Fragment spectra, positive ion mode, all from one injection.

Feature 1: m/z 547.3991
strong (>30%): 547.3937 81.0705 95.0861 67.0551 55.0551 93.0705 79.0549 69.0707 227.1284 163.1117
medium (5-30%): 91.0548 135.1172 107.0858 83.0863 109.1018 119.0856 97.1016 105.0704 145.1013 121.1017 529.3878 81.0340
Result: Fragments with one fitting formula: 163.1117 C11H15O+, 145.1013 C11H13+, 135.1172 C10H15+, 121.1017 C9H13+, 119.0856 C9H11+, 109.1018 C8H13+, 107.0858 C8H11+, 105.0704 C8H9+, 97.1016 C7H13+, 95.0861 C7H11+, 93.0705 C7H9+, 91.0548 C7H7+, 81.0705 C6H9+, 81.0340 C5H5O+. Often a marker: 91.0548 (benzyl or tropylium); isomers are possible. Collision energy 27.5.

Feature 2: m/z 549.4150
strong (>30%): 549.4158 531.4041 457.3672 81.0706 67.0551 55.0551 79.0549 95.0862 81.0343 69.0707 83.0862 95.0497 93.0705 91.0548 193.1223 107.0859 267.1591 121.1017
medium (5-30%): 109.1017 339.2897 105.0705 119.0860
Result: Composition C33H57O6+; not identified further. Class: Glycerolipids. Collision energy 27.5.
Peaks: 55.0551 C4H7+ | 67.0551 C5H7+ | 69.0707 C5H9+ | 79.0549 C6H7+ | 81.0343 C5H5O+ | 81.0706 C6H9+ | 83.0862 C6H11+ | 91.0548 C7H7+ | 93.0705 C7H9+ | 95.0497 C6H7O+ | 95.0862 C7H11+ | 105.0705 C8H9+ | 107.0859 C8H11+ | 109.1017 C8H13+ | 119.0860 C9H11+ | 121.1017 C9H13+ | 193.1223 C12H17O2+ | 267.1591 C15H23O4+ | 339.2897 C21H39O3+ | 549.4158 C33H57O6+ precursor

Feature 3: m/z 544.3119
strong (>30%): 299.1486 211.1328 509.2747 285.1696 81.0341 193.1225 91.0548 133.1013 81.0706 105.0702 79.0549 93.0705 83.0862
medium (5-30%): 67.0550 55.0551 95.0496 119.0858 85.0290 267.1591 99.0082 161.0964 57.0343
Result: Composition C27H46NO10+; not identified further. Collision energy 27.5.
Peaks: 55.0551 C4H7+ | 57.0343 C3H5O+ | 67.0550 C5H7+ | 79.0549 C6H7+ | 81.0341 C5H5O+ | 81.0706 C6H9+ | 83.0862 C6H11+ | 85.0290 C4H5O2+ | 91.0548 C7H7+ | 93.0705 C7H9+ | 95.0496 C6H7O+ | 99.0082 C4H3O3+ | 105.0702 C8H9+ | 119.0858 C9H11+ | 133.1013 C10H13+ | 161.0964 C11H13O+ | 193.1225 C12H17O2+ | 211.1328 C12H19O3+ | 267.1591 C15H23O4+ | 285.1696 C15H25O5+ | 509.2747 C27H41O9+

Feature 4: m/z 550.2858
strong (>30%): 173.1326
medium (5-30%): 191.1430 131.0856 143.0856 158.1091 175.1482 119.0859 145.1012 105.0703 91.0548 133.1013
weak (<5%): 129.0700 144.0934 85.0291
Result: Likely formula C25H40O12 ([M+NH4]+, ion C25H44NO12+). Collision energy 27.5.
Peaks: 91.0548 C7H7+ | 105.0703 C8H9+ | 119.0859 C9H11+ | 129.0700 C10H9+ | 131.0856 C10H11+ | 133.1013 C10H13+ | 143.0856 C11H11+ | 145.1012 C11H13+ | 158.1091 C12H14+• | 173.1326 C13H17+ | 175.1482 C13H19+ | 191.1430 C13H19O+

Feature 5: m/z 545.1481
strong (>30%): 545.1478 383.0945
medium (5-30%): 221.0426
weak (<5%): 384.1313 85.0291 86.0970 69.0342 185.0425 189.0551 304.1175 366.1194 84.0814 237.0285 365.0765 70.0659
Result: Likely formula C21H30O15 ([M+Na]+, ion C21H30NaO15+). Collision energy 27.5.

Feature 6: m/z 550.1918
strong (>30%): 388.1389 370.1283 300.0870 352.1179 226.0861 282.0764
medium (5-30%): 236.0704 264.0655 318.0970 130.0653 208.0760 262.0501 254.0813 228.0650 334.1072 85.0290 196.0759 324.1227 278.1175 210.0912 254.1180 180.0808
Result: Likely formula C26H31NO12 ([M+H]+, ion C26H32NO12+). Collision energy 27.5.
Peaks: 85.0290 C4H5O2+ | 130.0653 C9H8N+ | 180.0808 C13H10N+ | 196.0759 C13H10NO+ | 208.0760 C14H10NO+ | 210.0912 C14H12NO+ | 226.0861 C14H12NO2+ | 236.0704 C15H10NO2+ | 254.0813 C15H12NO3+ | 254.1180 C16H16NO2+ | 264.0655 C16H10NO3+ | 278.1175 C18H16NO2+ | 282.0764 C16H12NO4+ | 300.0870 C16H14NO5+ | 318.0970 C16H16NO6+ | 352.1179 C20H18NO5+

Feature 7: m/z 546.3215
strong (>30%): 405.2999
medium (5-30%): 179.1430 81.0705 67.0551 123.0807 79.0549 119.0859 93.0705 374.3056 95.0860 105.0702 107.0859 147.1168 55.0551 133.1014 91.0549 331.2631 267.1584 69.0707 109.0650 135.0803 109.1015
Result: Likely the lipid PE 22:3 (C27H48NO8P, [M+H]+). Collision energy 27.5.
Peaks: 55.0551 C4H7+ | 67.0551 C5H7+ | 69.0707 C5H9+ | 79.0549 C6H7+ | 81.0705 C6H9+ | 91.0549 C7H7+ | 93.0705 C7H9+ | 95.0860 C7H11+ | 105.0702 C8H9+ | 107.0859 C8H11+ | 109.0650 C7H9O+ | 109.1015 C8H13+ | 119.0859 C9H11+ | 123.0807 C8H11O+ | 133.1014 C10H13+ | 135.0803 C9H11O+ | 147.1168 C11H15+ | 179.1430 C12H19O+ | 331.2631 C22H35O2+ | 374.3056 C24H40NO2+ | 405.2999 C25H41O4+

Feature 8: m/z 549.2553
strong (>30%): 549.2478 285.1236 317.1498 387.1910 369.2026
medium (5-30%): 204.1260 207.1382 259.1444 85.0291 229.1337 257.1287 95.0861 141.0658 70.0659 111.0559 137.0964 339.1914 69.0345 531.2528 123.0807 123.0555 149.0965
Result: Fragments with one fitting formula: 149.0965 C10H13O+, 141.0658 C6H9N2O2+, 137.0964 C9H13O+, 123.0807 C8H11O+, 123.0555 C6H7N2O+, 111.0559 C5H7N2O+, 95.0861 C7H11+, 85.0291 C4H5O2+. Collision energy 27.5.

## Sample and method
Study organism: Hydrangea macrophylla
Mass spectrometer: Q Exactive
Title: Reference metabolome of Hydrangea macrophylla, several tissues, redundant spectra removed
